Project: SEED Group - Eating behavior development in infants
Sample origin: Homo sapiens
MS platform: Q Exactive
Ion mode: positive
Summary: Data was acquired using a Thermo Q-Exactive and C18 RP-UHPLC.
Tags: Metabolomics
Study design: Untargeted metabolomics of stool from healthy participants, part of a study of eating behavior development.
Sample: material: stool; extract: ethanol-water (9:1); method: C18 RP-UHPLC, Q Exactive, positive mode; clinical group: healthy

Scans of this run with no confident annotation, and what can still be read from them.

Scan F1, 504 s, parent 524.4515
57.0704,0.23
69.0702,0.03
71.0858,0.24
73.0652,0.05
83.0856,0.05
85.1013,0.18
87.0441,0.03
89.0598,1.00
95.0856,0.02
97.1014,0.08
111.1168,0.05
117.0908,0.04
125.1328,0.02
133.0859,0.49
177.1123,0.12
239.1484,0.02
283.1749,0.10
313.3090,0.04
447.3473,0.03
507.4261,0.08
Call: Tentatively CCCCCCCCCCCCCCCCOCCOCCOCCOCCOCCOCCO or a related isomer (C28H58O7, [M+NH4]+). Estimated probability 0.66.
Candidates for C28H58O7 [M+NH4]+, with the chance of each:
- CCCCCCCCCCCCCCCCOCCOCCOCCOCCOCCOCCO, p=0.66
- other, p=0.34
Assigned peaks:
- 57.0704: C4H9+
- 71.0858: C5H11+
- 73.0652: C4H9O+
- 83.0856: C6H11+
- 85.1013: C6H13+
- 97.1014: C7H13+
- 111.1168: C8H15+
- 283.1749: C12H27O7+
- 507.4261: C28H59O7+ (loss of NH3)

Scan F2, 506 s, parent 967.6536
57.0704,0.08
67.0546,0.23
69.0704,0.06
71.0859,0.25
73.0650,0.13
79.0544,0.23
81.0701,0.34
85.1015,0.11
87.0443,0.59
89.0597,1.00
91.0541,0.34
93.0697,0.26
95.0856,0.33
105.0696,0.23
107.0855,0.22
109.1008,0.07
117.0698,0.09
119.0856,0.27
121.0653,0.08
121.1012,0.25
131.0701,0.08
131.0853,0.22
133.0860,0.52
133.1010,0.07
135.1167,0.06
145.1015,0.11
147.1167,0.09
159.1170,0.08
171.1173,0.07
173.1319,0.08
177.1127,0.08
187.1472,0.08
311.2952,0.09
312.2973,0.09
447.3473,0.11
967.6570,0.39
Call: Ion C48H96NaO17+, likely [M+Na]+ of C48H96O17; structure open. This ion alone may not settle the call. Estimated probability 0.73.
Assigned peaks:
- 57.0704: C4H9+
- 67.0546: C5H7+
- 69.0704: C5H9+
- 71.0859: C5H11+
- 73.0650: C4H9O+
- 79.0544: C6H7+
- 81.0701: C6H9+
- 85.1015: C6H13+
- 87.0443: C4H7O2+
- 89.0597: C4H9O2+
- 91.0541: C7H7+
- 93.0697: C7H9+
- 95.0856: C7H11+
- 105.0696: C8H9+
- 107.0855: C8H11+
- 109.1008: C8H13+
- 117.0698: C9H9+
- 119.0856: C9H11+
- 121.0653: C8H9O+
- 121.1012: C9H13+
- 131.0701: C6H11O3+
- 131.0853: C10H11+
- 135.1167: C10H15+
- 145.1015: C11H13+
- 147.1167: C11H15+
- 159.1170: C12H15+
- 171.1173: C13H15+
- 173.1319: C13H17+
- 177.1127: C8H17O4+
- 187.1472: C14H19+
- 311.2952: C20H39O2+
- 447.3473: C28H47O4+
- 967.6570: C48H96NaO17+ (precursor)

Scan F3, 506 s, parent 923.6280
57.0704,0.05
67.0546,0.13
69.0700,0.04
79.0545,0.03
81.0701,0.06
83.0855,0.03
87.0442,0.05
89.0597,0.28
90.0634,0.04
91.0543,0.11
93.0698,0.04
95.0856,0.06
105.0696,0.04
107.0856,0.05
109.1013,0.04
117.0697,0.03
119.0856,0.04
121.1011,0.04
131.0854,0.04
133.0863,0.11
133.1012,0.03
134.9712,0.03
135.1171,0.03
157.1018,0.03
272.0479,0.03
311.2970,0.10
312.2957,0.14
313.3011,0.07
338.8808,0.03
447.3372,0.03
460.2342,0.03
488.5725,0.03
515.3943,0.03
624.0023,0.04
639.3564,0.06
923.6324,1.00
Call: Tentatively CCCCCCCCCCCCCCCCCC(=O)OCCOCCOCCOCCOCCOCCOCCOCCOCCOCCOCCOCCOCCOCCO or a related isomer (C46H92O16, [M+Na]+). This ion alone may not settle the call. Estimated probability 0.65.
Assigned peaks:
- 57.0704: C4H9+
- 67.0546: C5H7+
- 69.0700: C5H9+
- 79.0545: C6H7+
- 81.0701: C6H9+
- 83.0855: C6H11+
- 87.0442: C4H7O2+
- 89.0597: C4H9O2+
- 91.0543: C7H7+
- 93.0698: C7H9+
- 95.0856: C7H11+
- 105.0696: C8H9+
- 107.0856: C8H11+
- 109.1013: C8H13+
- 117.0697: C9H9+
- 119.0856: C9H11+
- 121.1011: C9H13+
- 131.0854: C10H11+
- 135.1171: C10H15+
- 157.1018: C12H13+
- 639.3564: C28H56NaO14+
- 923.6324: C46H92NaO16+ (precursor)

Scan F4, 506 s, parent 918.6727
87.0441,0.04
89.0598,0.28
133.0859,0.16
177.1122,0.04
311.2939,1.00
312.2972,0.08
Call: [M+NH4]+ of C46H92O16; probably CCCCCCCCCCCCCCCCCC(=O)OCCOCCOCCOCCOCCOCCOCCOCCOCCOCCOCCOCCOCCOCCO or a near isomer. Estimated probability 0.70.
Candidates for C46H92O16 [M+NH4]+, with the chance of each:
- CCCCCCCCCCCCCCCCCC(=O)OCCOCCOCCOCCOCCOCCOCCOCCOCCOCCOCCOCCOCCOCCO, p=0.70
- other, p=0.30
Assigned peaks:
- 89.0598: C4H9O2+
- 311.2939: C20H39O2+

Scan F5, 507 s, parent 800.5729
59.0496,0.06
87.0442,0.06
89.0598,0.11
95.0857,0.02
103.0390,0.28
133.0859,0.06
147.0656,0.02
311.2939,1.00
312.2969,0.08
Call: [M+NH4]+ of C40H78O14; probably CCCCCCCCCCCCCCCCCC(=O)OCCOCCOCCOCCOCCOCCOCCOCCOCCOCCOCC(=O)O or a near isomer. Estimated probability 0.74.
Candidates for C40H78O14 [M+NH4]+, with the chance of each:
- CCCCCCCCCCCCCCCCCC(=O)OCCOCCOCCOCCOCCOCCOCCOCCOCCOCCOCC(=O)O, p=0.74
- other, p=0.26
Assigned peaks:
- 59.0496: C3H7O+
- 87.0442: C4H7O2+
- 89.0598: C4H9O2+
- 103.0390: C4H7O3+
- 311.2939: C20H39O2+

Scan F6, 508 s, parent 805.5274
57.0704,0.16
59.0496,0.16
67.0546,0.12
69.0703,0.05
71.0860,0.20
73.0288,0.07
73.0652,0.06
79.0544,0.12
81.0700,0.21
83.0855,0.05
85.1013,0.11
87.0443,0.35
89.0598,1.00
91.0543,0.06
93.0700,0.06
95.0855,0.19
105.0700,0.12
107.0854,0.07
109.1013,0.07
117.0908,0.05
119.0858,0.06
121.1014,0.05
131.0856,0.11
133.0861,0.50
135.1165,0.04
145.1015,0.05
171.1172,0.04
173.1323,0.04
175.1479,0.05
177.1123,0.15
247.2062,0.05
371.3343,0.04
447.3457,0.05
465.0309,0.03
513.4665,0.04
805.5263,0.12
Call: Ion C40H78NaO14+, likely [M+Na]+ of C40H78O14; structure open. A better scan would help confirm this. Estimated probability 0.86.
Candidates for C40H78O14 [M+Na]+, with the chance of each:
- CCCCCCCCCCCCCCCCCC(=O)OCCOCCOCCOCCOCCOCCOCCOCCOCCOCCOCC(=O)O, p=0.39
- other, p=0.61
Assigned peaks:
- 57.0704: C4H9+
- 59.0496: C3H7O+
- 67.0546: C5H7+
- 69.0703: C5H9+
- 71.0860: C5H11+
- 73.0288: C3H5O2+
- 73.0652: C4H9O+
- 79.0544: C6H7+
- 81.0700: C6H9+
- 83.0855: C6H11+
- 85.1013: C6H13+
- 87.0443: C4H7O2+
- 89.0598: C4H9O2+
- 91.0543: C7H7+
- 93.0700: C7H9+
- 95.0855: C7H11+
- 105.0700: C8H9+
- 107.0854: C8H11+
- 109.1013: C8H13+
- 117.0908: C6H13O2+
- 119.0858: C9H11+
- 121.1014: C9H13+
- 131.0856: C10H11+
- 145.1015: C11H13+
- 171.1172: C13H15+
- 173.1323: C13H17+
- 175.1479: C13H19+
- 177.1123: C8H17O4+
- 247.2062: C17H27O+
- 447.3457: C26H48NaO4+
- 805.5263: C40H78NaO14+ (precursor)

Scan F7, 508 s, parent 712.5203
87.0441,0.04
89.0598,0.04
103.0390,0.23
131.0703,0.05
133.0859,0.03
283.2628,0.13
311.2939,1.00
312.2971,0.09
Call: [M+NH4]+ of C36H70O12; probably CCCCCCCCCCCCCCCCCC(=O)OCCOCCOCCOCCOCCOCCOCCOCCOCC(=O)O or a near isomer. Estimated probability 0.73.
Candidates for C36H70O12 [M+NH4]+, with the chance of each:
- CCCCCCCCCCCCCCCCCC(=O)OCCOCCOCCOCCOCCOCCOCCOCCOCC(=O)O, p=0.73
- other, p=0.27
Assigned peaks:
- 89.0598: C4H9O2+
- 103.0390: C4H7O3+
- 131.0703: C6H11O3+
- 283.2628: C18H35O2+
- 311.2939: C20H39O2+

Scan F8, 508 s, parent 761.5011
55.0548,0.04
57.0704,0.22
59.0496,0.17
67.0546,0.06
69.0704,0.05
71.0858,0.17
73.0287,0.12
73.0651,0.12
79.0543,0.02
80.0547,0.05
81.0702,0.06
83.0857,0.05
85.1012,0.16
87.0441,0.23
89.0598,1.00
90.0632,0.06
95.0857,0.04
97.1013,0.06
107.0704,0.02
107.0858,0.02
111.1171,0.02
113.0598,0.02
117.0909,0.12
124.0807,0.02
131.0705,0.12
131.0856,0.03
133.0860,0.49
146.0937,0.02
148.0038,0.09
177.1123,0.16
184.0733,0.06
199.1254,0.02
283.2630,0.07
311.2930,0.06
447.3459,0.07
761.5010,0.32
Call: Tentatively CCCCCCCCCCCCCCCCCC(=O)OCCOCCOCCOCCOCCOCCOCCOCCOCCOCC(=O)O or a related isomer (C38H74O13, [M+Na]+). A better scan would help confirm this. Estimated probability 0.69.
Candidates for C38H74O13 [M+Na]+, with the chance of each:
- CCCCCCCCCCCCCCCCCC(=O)OCCOCCOCCOCCOCCOCCOCCOCCOCCOCC(=O)O, p=0.69
- other, p=0.31
Assigned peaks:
- 55.0548: C4H7+
- 57.0704: C4H9+
- 59.0496: C3H7O+
- 67.0546: C5H7+
- 69.0704: C5H9+
- 71.0858: C5H11+
- 73.0287: C3H5O2+
- 73.0651: C4H9O+
- 81.0702: C6H9+
- 83.0857: C6H11+
- 85.1012: C6H13+
- 87.0441: C4H7O2+
- 89.0598: C4H9O2+
- 95.0857: C7H11+
- 97.1013: C7H13+
- 117.0909: C6H13O2+
- 131.0705: C6H11O3+
- 177.1123: C8H17O4+
- 283.2630: C18H35O2+
- 311.2930: C20H39O2+
- 447.3459: C26H48NaO4+
- 761.5010: C38H74NaO13+ (precursor)

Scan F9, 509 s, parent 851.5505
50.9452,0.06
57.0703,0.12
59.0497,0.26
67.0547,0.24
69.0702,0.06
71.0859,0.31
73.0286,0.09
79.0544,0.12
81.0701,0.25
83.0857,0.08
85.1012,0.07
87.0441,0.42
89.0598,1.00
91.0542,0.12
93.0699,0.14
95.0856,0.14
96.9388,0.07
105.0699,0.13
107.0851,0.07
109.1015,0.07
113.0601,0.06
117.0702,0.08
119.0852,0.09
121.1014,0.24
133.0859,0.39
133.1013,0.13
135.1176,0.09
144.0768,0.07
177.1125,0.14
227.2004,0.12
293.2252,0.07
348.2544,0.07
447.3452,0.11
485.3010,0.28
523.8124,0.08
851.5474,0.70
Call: Ion formula probably C42H84KO14+. This ion alone may not settle the call. Estimated probability 0.74.
Assigned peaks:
- 57.0703: C4H9+
- 59.0497: C3H7O+
- 67.0547: C5H7+
- 69.0702: C5H9+
- 71.0859: C5H11+
- 73.0286: C3H5O2+
- 79.0544: C6H7+
- 81.0701: C6H9+
- 83.0857: C6H11+
- 85.1012: C6H13+
- 87.0441: C4H7O2+
- 89.0598: C4H9O2+
- 91.0542: C7H7+
- 93.0699: C7H9+
- 95.0856: C7H11+
- 105.0699: C8H9+
- 107.0851: C8H11+
- 109.1015: C8H13+
- 113.0601: C6H9O2+
- 117.0702: C9H9+
- 119.0852: C9H11+
- 121.1014: C9H13+
- 135.1176: C10H15+
- 177.1125: C8H17O4+
- 227.2004: C14H27O2+
- 447.3452: C28H47O4+
- 851.5474: C42H84KO14+ (precursor)

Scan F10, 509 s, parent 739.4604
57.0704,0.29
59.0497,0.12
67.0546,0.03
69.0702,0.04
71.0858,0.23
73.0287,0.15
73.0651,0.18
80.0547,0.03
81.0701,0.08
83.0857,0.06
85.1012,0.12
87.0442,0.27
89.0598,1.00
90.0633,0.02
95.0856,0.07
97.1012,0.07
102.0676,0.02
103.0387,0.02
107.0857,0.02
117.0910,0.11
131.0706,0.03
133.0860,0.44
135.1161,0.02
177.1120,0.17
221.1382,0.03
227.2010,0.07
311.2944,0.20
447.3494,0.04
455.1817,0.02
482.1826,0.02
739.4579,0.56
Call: Small ions: 97.1012 C7H13+, 95.0856 C7H11+, 89.0598 C4H9O2+, 87.0442 C4H7O2+, 85.1012 C6H13+, 83.0857 C6H11+, 81.0701 C6H9+, 73.0651 C4H9O+, 73.0287 C3H5O2+, 71.0858 C5H11+, 59.0497 C3H7O+, 57.0704 C4H9+. Possible markers: 89.0598 (polyethylene glycol unit). Candidate ion formulas, none certain: C40H67O12+, score 0.47. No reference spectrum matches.

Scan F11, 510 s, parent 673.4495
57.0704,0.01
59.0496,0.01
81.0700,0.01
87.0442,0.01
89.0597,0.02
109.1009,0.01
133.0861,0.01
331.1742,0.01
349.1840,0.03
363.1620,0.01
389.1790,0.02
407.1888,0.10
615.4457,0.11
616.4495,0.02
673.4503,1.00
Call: Tentatively CCCCCCCCCCCCCCCCCC(=O)OCCOCCOCCOCCOCCOCCOCCOCC(=O)O or a related isomer (C34H66O11, [M+Na]+). Class: Carboxylic acids and derivatives. Estimated probability 0.63.
Candidates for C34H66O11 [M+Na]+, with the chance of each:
- CCCCCCCCCCCCCCCCCC(=O)OCCOCCOCCOCCOCCOCCOCCOCC(=O)O, p=0.63
- other, p=0.37
Assigned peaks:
- 57.0704: C4H9+
- 59.0496: C3H7O+
- 81.0700: C6H9+
- 87.0442: C4H7O2+
- 89.0597: C4H9O2+
- 109.1009: C8H13+
- 363.1620: C14H28NaO9+
- 389.1790: C16H30NaO9+
- 407.1888: C16H32NaO10+
- 673.4503: C34H66NaO11+ (precursor)

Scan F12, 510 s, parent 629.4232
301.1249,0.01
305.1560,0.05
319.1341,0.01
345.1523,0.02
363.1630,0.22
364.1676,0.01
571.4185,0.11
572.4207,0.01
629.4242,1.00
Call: Tentatively CCCCCCCCCCCCCCCCCC(=O)OCCOCCOCCOCCOCCOCCOCC(=O)O or a related isomer (C32H62O10, [M+Na]+). Class: Carboxylic acids and derivatives. Estimated probability 0.51.
Candidates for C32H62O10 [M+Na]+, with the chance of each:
- CCCCCCCCCCCCCCCCCC(=O)OCCOCCOCCOCCOCCOCCOCC(=O)O, p=0.51
- other, p=0.49
Assigned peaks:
- 305.1560: C12H26NaO7+
- 345.1523: C14H26NaO8+
- 363.1630: C14H28NaO9+
- 629.4242: C32H62NaO10+ (precursor)

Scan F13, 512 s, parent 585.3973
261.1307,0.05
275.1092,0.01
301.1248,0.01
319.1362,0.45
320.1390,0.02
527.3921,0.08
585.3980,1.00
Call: [M+Na]+ of C30H58O9; probably CCCCCCCCCCCCCCCCCC(=O)OCCOCCOCCOCCOCCOCC(=O)O or a near isomer. Estimated probability 0.71.
Candidates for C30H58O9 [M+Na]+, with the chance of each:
- CCCCCCCCCCCCCCCCCC(=O)OCCOCCOCCOCCOCCOCC(=O)O, p=0.71
- other, p=0.29
Assigned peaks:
- 261.1307: C10H22NaO6+
- 319.1362: C12H24NaO8+
- 585.3980: C30H58NaO9+ (precursor)

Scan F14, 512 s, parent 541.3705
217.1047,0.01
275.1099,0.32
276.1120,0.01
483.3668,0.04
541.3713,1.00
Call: [M+Na]+ of C28H54O8; probably CCCCCCCCCCCCCCCCCC(=O)OCCOCCOCCOCCOCC(=O)O or a near isomer. Estimated probability 0.79.
Candidates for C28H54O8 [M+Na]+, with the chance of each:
- CCCCCCCCCCCCCCCCCC(=O)OCCOCCOCCOCCOCC(=O)O, p=0.79
- other, p=0.21
Assigned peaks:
- 275.1099: C10H20NaO7+
- 541.3713: C28H54NaO8+ (precursor)

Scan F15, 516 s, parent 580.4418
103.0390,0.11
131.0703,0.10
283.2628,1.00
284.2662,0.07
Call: Ion formula probably C30H62NO9+. Estimated probability 0.73.
Candidates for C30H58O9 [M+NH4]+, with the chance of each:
- CCCCCCCCCCCCCCCC(=O)OCCOCCOCCOCCOCCOCCOC(C)=O, p=0.14
- other, p=0.86
Assigned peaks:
- 103.0390: C4H7O3+
- 131.0703: C6H11O3+
- 283.2628: C18H35O2+

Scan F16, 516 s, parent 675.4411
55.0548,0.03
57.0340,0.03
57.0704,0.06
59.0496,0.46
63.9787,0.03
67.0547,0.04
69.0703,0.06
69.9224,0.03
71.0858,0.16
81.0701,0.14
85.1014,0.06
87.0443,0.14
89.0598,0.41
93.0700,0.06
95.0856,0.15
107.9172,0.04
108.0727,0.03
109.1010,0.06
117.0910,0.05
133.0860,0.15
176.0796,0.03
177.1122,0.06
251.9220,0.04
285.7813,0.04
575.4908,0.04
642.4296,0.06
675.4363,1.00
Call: Small ions: 117.0910 C6H13O2+, 109.1010 C8H13+, 95.0856 C7H11+, 93.0700 C7H9+, 89.0598 C4H9O2+, 87.0443 C4H7O2+, 85.1014 C6H13+, 81.0701 C6H9+, 71.0858 C5H11+, 69.0703 C5H9+, 67.0547 C5H7+, 59.0496 C3H7O+, 57.0704 C4H9+, 57.0340 C3H5O+, 55.0548 C4H7+. Possible markers: 89.0598 (polyethylene glycol unit). No formula scored well. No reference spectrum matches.
